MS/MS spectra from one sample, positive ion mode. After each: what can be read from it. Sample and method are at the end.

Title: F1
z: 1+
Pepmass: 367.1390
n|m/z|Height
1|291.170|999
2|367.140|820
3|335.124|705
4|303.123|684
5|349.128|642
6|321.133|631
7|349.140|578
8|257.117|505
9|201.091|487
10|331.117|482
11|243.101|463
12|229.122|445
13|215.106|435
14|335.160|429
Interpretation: C18H23O8+; most likely C18H22O8 as [M+H]+. No structure assigned. Estimated probability 0.95. It comes off at 239 s.
Assigned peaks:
201.091: C13H13O2+
215.106: C14H15O2+
229.122: C15H17O2+
243.101: C15H15O3+
257.117: C16H17O3+
303.123: C17H19O5+ loss of CH2O2 + H2O
321.133: C17H21O6+ loss of CH2O2
331.117: C18H19O6+ loss of 2 H2O
349.128: C18H21O7+ loss of H2O
367.140: precursor
Candidates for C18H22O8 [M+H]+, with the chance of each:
CC(O)C1OC(=O)CC2=C1C(O)C1OC(=O)C3(C)C(O)C4OC4C2(C)C13 (7%)
CC(O)c1oc(=O)cc2c1CC1OC(=O)C3(C)C(O)C(O)C(O)C2(C)C13 (in silico) (3%)
other (90%)

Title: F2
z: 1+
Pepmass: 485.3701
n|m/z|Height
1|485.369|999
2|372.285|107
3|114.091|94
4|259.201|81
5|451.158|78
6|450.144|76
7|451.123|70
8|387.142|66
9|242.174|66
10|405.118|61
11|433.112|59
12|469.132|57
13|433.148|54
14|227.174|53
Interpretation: C25H49N4O5+; most likely C25H48N4O5 as [M+H]+. No structure assigned. It comes off at 240 s.

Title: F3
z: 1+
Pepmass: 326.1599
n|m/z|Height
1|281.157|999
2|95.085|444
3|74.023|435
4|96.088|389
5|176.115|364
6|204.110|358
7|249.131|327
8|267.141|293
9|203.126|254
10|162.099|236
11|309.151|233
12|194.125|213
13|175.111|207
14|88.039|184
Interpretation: Best ion formula, uncertain: C16H24NO6+. Much of the strong signal is not assigned to this ion. It comes off at 241 s.

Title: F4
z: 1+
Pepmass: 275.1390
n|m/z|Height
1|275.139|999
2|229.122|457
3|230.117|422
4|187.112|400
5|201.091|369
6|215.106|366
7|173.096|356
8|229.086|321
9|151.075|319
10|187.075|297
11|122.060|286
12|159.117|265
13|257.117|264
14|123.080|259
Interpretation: Best ion formula, uncertain: C15H19N2O3+. Estimated probability 0.64. It comes off at 242 s.
Assigned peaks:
122.060: C7H8NO+
123.080: C8H11O+
151.075: C9H11O2+
159.117: C12H15+
173.096: C12H13O+
187.075: C12H11O2+ loss of C3H8N2O
187.112: C13H15O+ loss of C2H4N2O2
201.091: C13H13O2+ loss of C2H6N2O
215.106: C14H15O2+ loss of CH4N2O
229.086: C14H13O3+ loss of CH6N2
230.117: C14H16NO2+ loss of CH3NO
275.139: precursor

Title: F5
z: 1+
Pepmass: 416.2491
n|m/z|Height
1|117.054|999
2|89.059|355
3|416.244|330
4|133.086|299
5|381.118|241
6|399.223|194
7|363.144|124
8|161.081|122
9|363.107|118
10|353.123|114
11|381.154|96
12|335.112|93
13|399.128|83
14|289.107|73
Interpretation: Tentatively COC(=O)COCCOCCOCCOCCOCCOCCOCCO or a related isomer (C17H34O10, [M+NH4]+). Estimated probability 0.52. It comes off at 242 s.
Assigned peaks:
89.059: C4H9O2+
117.054: C5H9O3+
133.086: C6H13O3+
161.081: C7H13O4+
399.223: C17H35O10+ loss of NH3
416.244: precursor
Candidates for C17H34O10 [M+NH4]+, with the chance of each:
COC(=O)COCCOCCOCCOCCOCCOCCOCCO (38%)
other (62%)

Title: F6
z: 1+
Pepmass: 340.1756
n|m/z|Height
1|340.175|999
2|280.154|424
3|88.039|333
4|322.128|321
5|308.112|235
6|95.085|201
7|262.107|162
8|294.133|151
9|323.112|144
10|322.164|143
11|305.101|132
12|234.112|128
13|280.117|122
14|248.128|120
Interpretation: The ion is C17H26NO6+. This scan alone may not settle the call. Estimated probability 0.98. It comes off at 244 s.
Assigned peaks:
88.039: C3H6NO2+
95.085: C7H11+
234.112: C13H16NO3+
248.128: C14H18NO3+ loss of C3H8O3
262.107: C14H16NO4+ loss of C3H10O2
280.117: C14H18NO5+ loss of C3H8O
280.154: C15H22NO4+ loss of C2H4O2
294.133: C15H20NO5+ loss of C2H6O
322.164: C17H24NO5+ loss of H2O
340.175: precursor

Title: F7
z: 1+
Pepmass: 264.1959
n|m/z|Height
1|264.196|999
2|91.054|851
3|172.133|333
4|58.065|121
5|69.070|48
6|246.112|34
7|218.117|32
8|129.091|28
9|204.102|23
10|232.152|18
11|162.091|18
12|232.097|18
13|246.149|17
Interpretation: C16H26NO2+; most likely C16H26NO2 as [M]+. No structure assigned. Estimated probability 0.89. It comes off at 246 s.
Assigned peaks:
58.065: C3H8N+
69.070: C5H9+
91.054: C7H7+
172.133: C9H18NO2+ loss of C7H8
264.196: precursor
Candidates, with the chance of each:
COC(=O)CCCCC[N+](C)(C)Cc1ccccc1 as [M]+ (in silico) (21%)
methyl 6-[benzyl(ethyl)amino]hexanoate, CCN(CCCCCC(=O)OC)Cc1ccccc1 as [M+H]+ (9%)
other (70%)

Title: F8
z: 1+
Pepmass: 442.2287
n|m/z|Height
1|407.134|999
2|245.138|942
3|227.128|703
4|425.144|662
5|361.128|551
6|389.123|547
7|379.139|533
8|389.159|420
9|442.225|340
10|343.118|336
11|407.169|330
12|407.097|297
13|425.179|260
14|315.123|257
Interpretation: The ion is C18H36NO11+. This scan alone may not settle the call. Much of the strong signal is not assigned to this ion. It comes off at 247 s.

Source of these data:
MS platform: Orbitrap Fusion Lumos
Preparation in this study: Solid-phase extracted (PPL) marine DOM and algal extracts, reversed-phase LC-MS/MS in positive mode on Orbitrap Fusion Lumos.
Study design: Interlaboratory comparison of LC-MS analysis of marine dissolved organic matter and algal (Synechococcus) extracts. Samples are algal extract (A), marine DOM matrix (M) and mixtures of the two at different ratios, run in replicates alongside blanks and a QC mix.
Sample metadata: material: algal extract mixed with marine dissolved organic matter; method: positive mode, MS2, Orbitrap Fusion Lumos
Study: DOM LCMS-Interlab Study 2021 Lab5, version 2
